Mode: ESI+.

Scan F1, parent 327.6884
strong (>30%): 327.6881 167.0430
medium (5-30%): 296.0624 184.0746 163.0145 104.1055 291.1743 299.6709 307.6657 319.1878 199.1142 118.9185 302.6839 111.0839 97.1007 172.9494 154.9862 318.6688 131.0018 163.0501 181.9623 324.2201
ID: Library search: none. Formula: undetermined. By mass alone: 97.1007 C7H13+. Retention time: 9.1 min.

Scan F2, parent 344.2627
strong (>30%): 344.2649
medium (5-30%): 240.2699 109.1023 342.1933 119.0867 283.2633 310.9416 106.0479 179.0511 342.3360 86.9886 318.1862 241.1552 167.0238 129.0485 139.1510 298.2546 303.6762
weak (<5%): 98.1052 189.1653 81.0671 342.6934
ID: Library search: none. Formula: undetermined. By mass alone: 119.0867 C9H11+, 109.1023 C8H13+. Retention time: 9.2 min.

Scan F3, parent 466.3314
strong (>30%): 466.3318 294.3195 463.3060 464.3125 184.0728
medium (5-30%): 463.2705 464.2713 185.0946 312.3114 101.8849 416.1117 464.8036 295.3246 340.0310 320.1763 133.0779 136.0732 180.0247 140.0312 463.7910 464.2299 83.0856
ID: Ion formula probably C23H49NO6P+. This scan alone may not settle the call. Retention time: 9.2 min.

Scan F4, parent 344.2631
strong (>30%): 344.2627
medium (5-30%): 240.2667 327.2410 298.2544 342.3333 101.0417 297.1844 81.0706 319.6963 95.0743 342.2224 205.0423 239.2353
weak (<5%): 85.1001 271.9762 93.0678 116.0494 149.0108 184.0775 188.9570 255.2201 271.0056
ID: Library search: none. Formula: undetermined. By mass alone: 116.0494 C8H6N+, 81.0706 C6H9+. Retention time: 9.2 min.

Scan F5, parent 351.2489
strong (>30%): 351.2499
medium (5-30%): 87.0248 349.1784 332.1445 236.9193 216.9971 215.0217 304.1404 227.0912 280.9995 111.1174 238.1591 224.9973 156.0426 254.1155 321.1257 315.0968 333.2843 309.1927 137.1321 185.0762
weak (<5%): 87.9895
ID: Ion formula probably C19H36NaO4+. This ion alone may not settle the call. Retention time: 9.4 min.

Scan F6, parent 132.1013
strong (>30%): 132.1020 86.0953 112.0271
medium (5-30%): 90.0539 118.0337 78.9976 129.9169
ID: The ion is C6H14NO2+. This scan alone may not settle the call. Retention time: 9.4 min.

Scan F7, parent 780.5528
strong (>30%): 184.0735 [C5H15NO4P+]
medium (5-30%): 780.5492 [C44H79NO8P+ precursor] 146.9817 723.4845 185.0752
weak (<5%): 724.4988 124.9986 597.4899 599.4893
ID: Likely formula C44H78NO8P ([M+H]+, ion C44H79NO8P+). This scan alone may not settle the call. Retention time: 9.4 min.

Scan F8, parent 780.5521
strong (>30%): 184.0741 780.5533 [C42H80NNaO8P+ precursor]
medium (5-30%): 146.9827 [C2H5NaO4P+] 721.4824 [C39H71NaO8P+]
weak (<5%): 185.0760 723.5044 722.4789
ID: Ion formula probably C42H80NNaO8P+. Retention time: 9.4 min.

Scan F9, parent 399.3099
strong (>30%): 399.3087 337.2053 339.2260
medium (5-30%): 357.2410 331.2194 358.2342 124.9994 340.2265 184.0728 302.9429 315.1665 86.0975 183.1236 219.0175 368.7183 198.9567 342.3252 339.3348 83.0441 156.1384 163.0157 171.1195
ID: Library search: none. Formula: undetermined. By mass alone: 86.0975 C5H12N+. Retention time: 9.4 min.

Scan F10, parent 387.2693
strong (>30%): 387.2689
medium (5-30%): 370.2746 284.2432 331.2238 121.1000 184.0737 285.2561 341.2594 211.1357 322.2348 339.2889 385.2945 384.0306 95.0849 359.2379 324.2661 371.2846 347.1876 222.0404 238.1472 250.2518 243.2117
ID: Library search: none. Formula: undetermined. Neutral losses: C2H4 to 359.2379. By mass alone: 95.0849 C7H11+. Retention time: 9.5 min.

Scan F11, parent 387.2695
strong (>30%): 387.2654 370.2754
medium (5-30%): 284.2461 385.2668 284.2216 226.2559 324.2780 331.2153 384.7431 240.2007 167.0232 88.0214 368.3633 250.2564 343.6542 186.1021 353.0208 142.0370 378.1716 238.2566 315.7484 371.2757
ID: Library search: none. Formula: undetermined. Retention time: 9.5 min.

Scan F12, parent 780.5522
strong (>30%): 184.0741
medium (5-30%): 780.5504 [C42H80NNaO8P+ precursor] 146.9809
weak (<5%): 723.4926 [C39H73NaO8P+] 597.4822 577.5082
ID: Ion formula probably C42H80NNaO8P+. Retention time: 9.5 min.

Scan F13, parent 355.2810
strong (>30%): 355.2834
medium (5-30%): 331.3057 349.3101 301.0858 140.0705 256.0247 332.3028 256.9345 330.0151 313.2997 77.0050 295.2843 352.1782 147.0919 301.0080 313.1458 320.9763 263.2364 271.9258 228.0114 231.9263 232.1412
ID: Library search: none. Formula: undetermined. By mass alone: 147.0919 C9H11N2+. Retention time: 9.5 min.

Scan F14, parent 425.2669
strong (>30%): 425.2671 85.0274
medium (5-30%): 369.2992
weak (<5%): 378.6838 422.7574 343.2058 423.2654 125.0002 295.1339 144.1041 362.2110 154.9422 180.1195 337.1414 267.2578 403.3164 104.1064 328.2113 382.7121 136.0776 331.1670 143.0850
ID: Ion formula probably C25H38NaO4+. This ion alone may not settle the call. Retention time: 9.5 min.

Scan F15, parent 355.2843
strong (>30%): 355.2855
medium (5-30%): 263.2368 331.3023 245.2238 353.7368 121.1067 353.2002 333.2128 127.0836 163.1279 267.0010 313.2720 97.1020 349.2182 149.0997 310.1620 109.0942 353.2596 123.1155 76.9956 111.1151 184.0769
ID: Tentatively the lipid MG 18:2 (C21H38O4, [M+H]+). Retention time: 9.5 min.

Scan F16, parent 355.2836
strong (>30%): 355.2823 337.2760 263.2393 245.2262
medium (5-30%): 83.0846 314.2225 231.1727 331.3069 119.0862 293.2495 117.0758 279.1132 103.0580 176.9868 264.2647 122.1051 135.1176 79.0539 310.2384 131.0915 85.1025 97.0954
ID: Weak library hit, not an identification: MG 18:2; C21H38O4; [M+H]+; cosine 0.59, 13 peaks. Ranked ion formulas (unconfirmed): C21H39O4+, score 0.95. The first would be C21H38O4 as [M+H]+. If C21H39O4+: assigned ions: 337.2760 C21H37O3+, 293.2495 C19H33O2+, 263.2393 C18H31O+, 245.2262 C18H29+, 135.1176 C10H15+, 119.0862 C9H11+, 79.0539 C6H7+. Retention time: 9.5 min.

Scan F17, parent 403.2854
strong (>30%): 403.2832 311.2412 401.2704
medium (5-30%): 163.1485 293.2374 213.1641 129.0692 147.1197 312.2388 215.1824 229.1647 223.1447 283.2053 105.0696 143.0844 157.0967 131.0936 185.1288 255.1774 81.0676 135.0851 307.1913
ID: Ion formula probably C25H39O4+. Retention time: 9.5 min.

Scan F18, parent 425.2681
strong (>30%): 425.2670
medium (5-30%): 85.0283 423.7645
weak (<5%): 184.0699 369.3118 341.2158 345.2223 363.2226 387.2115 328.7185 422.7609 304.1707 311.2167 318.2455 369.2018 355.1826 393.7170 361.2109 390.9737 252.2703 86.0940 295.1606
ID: Ion formula probably C25H38NaO4+. This ion alone may not settle the call. Retention time: 9.5 min.

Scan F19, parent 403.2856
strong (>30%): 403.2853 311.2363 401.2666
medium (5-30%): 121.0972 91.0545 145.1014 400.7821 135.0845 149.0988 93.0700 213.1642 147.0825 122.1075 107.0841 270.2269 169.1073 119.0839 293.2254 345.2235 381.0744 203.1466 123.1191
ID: Ion formula probably C25H39O4+. Retention time: 9.6 min.

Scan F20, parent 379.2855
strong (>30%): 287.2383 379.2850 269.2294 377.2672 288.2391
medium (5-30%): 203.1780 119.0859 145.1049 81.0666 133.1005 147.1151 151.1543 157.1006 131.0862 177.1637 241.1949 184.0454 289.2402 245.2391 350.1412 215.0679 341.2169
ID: Tentatively the lipid MG 20:4 (C23H38O4, [M+H]+). Retention time: 9.6 min.

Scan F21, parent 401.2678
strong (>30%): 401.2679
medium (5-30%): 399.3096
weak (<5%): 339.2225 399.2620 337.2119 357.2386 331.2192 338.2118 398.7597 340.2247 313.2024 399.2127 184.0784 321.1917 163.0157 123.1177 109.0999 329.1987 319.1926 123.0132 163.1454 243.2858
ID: Ion formula probably C23H38NaO4+. This ion alone may not settle the call. Retention time: 9.6 min.

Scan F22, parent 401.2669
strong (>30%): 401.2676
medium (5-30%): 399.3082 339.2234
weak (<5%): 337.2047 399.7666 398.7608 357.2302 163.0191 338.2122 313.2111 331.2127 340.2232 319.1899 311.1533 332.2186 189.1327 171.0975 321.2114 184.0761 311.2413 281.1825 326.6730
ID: The ion is C23H38NaO4+. This ion alone may not settle the call. Retention time: 9.6 min.

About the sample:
Source: Mus musculus
Instrument: Bruker impact HD (Q-TOF)
Preparation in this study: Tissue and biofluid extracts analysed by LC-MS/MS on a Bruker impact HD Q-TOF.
Treatment: poly(I:C) (maternal immune stimulation)
Material: fetal liver
Time: embryonic day 17.5
Project: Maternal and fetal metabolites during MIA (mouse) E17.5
